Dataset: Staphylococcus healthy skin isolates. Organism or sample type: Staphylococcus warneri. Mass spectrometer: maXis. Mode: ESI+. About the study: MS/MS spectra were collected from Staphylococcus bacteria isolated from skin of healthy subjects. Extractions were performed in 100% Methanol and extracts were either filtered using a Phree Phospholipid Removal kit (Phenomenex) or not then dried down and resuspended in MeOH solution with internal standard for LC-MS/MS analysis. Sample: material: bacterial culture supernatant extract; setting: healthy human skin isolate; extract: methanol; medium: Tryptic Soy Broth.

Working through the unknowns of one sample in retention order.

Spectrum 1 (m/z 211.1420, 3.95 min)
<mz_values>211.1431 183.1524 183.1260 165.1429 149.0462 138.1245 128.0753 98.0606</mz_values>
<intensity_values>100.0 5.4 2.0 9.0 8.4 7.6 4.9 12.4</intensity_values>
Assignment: Ion formula C11H19N2O2+; adduct and structure open. A better scan would help confirm this.

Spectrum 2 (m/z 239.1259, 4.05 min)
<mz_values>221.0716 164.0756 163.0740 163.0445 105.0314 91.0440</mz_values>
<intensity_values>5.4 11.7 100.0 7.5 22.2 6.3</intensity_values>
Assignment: Ion C13H19O4+, likely [M+H]+ of C13H18O4; structure open. A better scan would help confirm this. (p = 0.93).
Ranked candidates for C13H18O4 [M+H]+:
17% 1-(2-hydroxypropoxy)propan-2-yl benzoate, CC(O)COCC(C)OC(=O)c1ccccc1
8% 1-(1-hydroxypropan-2-yloxy)propan-2-yl benzoate, CC(CO)OCC(C)OC(=O)c1ccccc1
8% 2-(2-hydroxypropoxy)propyl benzoate, CC(O)COC(C)COC(=O)c1ccccc1
5% 3-(3-hydroxypropoxy)propyl benzoate, O=C(OCCCOCCCO)c1ccccc1
4% 2-(1-hydroxypropan-2-yloxy)propyl benzoate, CC(CO)OC(C)COC(=O)c1ccccc1
58% other
Peaks:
m/z 105.0314 C7H5O+
m/z 163.0740 C10H11O2+

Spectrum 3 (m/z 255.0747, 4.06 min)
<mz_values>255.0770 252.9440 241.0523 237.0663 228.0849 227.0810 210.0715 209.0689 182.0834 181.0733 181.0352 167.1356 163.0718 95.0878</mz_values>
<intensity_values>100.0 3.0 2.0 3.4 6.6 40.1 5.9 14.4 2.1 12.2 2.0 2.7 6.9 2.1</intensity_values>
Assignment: Ion C14H11N2O3+, likely [M+H]+ of C14H10N2O3; structure open. A better scan would help confirm this. (p = 0.93).
Ranked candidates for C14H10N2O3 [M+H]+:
13% 9H-Pyrido(3,4-b)indole-3-carboxylic acid, 1-acetyl-, CC(=O)c1nc(C(=O)O)cc2c1[nH]c1ccccc12
4% O=C(O)c1cc2c([nH]c3ccccc32)c(C=CO)n1 (in silico)
3% 5-methyl-4-oxo-1H-1,10-phenanthroline-2-carboxylic acid, Cc1cc2cccnc2c2[nH]c(C(=O)O)cc(=O)c12
80% other
Peaks:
m/z 209.0689 C13H9N2O+
m/z 227.0810 C13H11N2O2+
m/z 237.0663 C14H9N2O2+
m/z 255.0770 precursor

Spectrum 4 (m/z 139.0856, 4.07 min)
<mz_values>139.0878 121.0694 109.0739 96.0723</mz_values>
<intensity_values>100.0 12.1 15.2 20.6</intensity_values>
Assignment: Ion formula C7H11N2O+; adduct and structure open. A better scan would help confirm this.

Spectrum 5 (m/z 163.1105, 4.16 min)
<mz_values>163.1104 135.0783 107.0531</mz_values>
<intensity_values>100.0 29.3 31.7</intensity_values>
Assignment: Ion formula C11H15O+; adduct and structure open. A better scan would help confirm this.

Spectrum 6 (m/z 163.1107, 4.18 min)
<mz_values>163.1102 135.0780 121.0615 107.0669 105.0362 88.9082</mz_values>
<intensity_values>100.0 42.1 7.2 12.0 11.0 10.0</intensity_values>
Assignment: Ion formula probably C11H15O+. A better scan would help confirm this.

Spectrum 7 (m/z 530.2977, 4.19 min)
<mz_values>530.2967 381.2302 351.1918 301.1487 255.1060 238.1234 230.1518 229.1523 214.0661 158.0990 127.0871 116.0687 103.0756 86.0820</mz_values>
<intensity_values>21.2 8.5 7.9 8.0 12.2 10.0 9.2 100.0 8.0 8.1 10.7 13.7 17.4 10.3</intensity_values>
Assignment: Fragments with one fitting formula: 116.0687 C5H10NO2+. Formula: undetermined. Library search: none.

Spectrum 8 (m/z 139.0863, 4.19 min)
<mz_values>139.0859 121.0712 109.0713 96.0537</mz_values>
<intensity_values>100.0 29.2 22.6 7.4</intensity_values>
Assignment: Ion C7H11N2O+, likely [M+H]+ of C7H10N2O; structure open.

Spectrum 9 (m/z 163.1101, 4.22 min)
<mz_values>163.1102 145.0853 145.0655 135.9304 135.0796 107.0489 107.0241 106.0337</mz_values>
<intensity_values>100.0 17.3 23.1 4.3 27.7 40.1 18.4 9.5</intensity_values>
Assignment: Ion formula C11H15O+; adduct and structure open. A better scan would help confirm this.

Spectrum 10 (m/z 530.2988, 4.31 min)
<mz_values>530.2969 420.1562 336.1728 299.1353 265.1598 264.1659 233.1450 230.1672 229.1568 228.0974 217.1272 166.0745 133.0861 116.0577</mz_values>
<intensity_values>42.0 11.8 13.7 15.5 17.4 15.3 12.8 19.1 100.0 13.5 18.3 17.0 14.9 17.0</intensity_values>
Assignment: Formula: undetermined. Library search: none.

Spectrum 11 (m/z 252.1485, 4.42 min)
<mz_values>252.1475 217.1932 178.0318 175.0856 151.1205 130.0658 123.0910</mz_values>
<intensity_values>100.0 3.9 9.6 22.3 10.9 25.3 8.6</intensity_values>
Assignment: Ion formula C16H18N3+; adduct and structure open. A better scan would help confirm this.

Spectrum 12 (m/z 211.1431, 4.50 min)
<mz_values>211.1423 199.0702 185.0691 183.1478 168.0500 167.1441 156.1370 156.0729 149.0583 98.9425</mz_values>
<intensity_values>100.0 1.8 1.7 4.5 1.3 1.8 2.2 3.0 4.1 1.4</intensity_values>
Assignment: Ion formula probably C11H19N2O2+. A better scan would help confirm this.

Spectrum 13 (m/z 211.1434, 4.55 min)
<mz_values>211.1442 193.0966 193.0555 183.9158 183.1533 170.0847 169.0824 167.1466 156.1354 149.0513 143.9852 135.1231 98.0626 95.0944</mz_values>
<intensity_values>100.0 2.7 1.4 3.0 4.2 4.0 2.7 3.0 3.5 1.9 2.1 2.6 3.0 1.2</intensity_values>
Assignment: Ion formula probably C11H19N2O2+. A better scan would help confirm this.

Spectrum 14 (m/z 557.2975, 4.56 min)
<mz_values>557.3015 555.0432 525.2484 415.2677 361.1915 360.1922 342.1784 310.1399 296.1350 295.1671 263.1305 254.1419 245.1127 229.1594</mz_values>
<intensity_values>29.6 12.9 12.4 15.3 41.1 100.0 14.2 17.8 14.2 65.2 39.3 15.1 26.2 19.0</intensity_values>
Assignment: Ion C29H41N4O7+, likely [M+H]+ of C29H40N4O7; structure open. A better scan would help confirm this. (p = 0.73).
Peaks:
m/z 229.1594 C16H21O+
m/z 245.1127 C10H17N2O5+
m/z 342.1784 C19H24N3O3+
m/z 557.3015 precursor

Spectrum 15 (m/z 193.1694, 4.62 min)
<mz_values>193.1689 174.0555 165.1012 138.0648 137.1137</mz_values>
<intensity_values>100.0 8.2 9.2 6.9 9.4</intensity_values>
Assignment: Ion formula probably C12H21N2+. A better scan would help confirm this.
